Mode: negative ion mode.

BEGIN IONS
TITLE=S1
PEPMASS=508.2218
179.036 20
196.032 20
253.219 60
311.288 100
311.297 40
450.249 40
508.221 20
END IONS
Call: Ranked ion formulas (unconfirmed): C22H40NO8P2- (score 0.20, explains 84%). The spectrum may be mixed. Eluted at 3.2 min.

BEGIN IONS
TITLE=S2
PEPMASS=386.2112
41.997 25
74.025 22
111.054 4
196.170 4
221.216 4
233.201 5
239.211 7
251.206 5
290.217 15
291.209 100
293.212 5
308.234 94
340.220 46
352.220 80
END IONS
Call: Likely formula C18H33N3O4S ([M-H]-, ion C18H32N3O4S-). Eluted at 3.2 min.

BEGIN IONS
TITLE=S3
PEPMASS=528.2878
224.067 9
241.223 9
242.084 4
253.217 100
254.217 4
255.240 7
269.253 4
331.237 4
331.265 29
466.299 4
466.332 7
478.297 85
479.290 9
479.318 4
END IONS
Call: Probably LPC 16:1, C24H48NO7P, as [M+Cl]-. Eluted at 3.2 min.
Fragment ions: 253.217: C16H29O2-; 331.265: C22H35O2- loss of C2H13ClNO5P

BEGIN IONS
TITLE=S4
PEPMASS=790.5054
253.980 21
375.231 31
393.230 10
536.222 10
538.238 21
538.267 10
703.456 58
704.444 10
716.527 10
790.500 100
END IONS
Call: Ion formula C44H73NO9P-; adduct and structure open. A better scan would help confirm this. Eluted at 3.2 min.

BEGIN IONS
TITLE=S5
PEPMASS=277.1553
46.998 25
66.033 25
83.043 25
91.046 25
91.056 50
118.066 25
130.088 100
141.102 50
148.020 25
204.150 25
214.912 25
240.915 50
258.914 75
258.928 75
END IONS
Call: Tentatively Phenylalanylisoleucine, CCC(C)C(NC(=O)C(N)Cc1ccccc1)C(=O)O or a related isomer (C15H22N2O3, [M-H]-). Eluted at 3.2 min.

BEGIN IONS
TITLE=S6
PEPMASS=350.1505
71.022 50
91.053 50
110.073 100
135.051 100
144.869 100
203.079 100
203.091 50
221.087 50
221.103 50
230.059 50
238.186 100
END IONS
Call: Tentative composition C20H20N3O3-. A better scan would help confirm this. Much of the strong signal is not assigned to this ion. Eluted at 3.2 min.

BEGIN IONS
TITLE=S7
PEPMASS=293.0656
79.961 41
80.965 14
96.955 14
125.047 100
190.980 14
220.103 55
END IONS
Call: Tentatively Acadesine, NC(=O)c1ncn(C2OC(CO)C(O)C2O)c1N (C9H14N4O5, [M+Cl]-). Much of the strong signal is not assigned to this ion. Eluted at 3.2 min.

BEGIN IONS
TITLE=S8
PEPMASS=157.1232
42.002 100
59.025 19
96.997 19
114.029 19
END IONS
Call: Ion formula C9H17O2-; adduct and structure open. Much of the strong signal is not assigned to this ion. The spectrum may be mixed. Eluted at 3.2 min.

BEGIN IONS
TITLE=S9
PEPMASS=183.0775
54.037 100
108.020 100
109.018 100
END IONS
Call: Tentative composition C8H11N2O3-. Much of the strong signal is not assigned to this ion. The spectrum may be mixed. Eluted at 3.2 min.

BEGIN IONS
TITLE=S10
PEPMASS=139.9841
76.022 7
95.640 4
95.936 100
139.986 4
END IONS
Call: Tentative composition C2H6NO2S2-. A better scan would help confirm this. Eluted at 3.2 min.

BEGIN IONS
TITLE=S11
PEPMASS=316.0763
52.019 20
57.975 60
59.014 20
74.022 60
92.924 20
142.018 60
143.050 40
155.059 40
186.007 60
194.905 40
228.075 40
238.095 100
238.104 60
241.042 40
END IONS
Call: Small ions: 59.014 C2H3O2-, 52.019 C3H2N-. Eluted at 3.2 min.

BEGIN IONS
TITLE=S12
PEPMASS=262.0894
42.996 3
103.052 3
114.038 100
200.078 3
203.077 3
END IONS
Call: Ranked ion formulas (unconfirmed): C14H16NO2S- (score 0.15, explains 68%). Eluted at 3.2 min.

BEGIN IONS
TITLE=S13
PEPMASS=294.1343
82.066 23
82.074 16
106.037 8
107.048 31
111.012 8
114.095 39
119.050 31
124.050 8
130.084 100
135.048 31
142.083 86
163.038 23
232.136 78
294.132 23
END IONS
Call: Likely formula C15H21NO5 ([M-H]-, ion C15H20NO5-). Eluted at 3.2 min.

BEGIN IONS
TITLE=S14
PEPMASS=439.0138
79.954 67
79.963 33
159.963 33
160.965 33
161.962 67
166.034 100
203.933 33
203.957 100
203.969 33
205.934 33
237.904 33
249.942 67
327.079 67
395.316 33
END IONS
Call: Likely inorganic or metal-containing ion. Eluted at 3.2 min.

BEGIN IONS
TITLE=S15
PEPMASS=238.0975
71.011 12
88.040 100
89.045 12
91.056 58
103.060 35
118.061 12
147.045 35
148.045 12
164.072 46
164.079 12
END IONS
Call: Small ions: 91.056 C7H7-, 88.040 C3H6NO2-. The spectrum may be mixed. Eluted at 3.2 min.

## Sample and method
Organism or sample type: Homo sapiens
Mass spectrometer: ABI Sciex 6600 TripleTOF
Preparation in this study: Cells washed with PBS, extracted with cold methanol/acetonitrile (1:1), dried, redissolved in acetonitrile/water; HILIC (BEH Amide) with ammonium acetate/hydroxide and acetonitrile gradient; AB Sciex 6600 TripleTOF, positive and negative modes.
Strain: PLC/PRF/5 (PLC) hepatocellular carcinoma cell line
Material: Cultured cells
Genotype: wild type
Sample: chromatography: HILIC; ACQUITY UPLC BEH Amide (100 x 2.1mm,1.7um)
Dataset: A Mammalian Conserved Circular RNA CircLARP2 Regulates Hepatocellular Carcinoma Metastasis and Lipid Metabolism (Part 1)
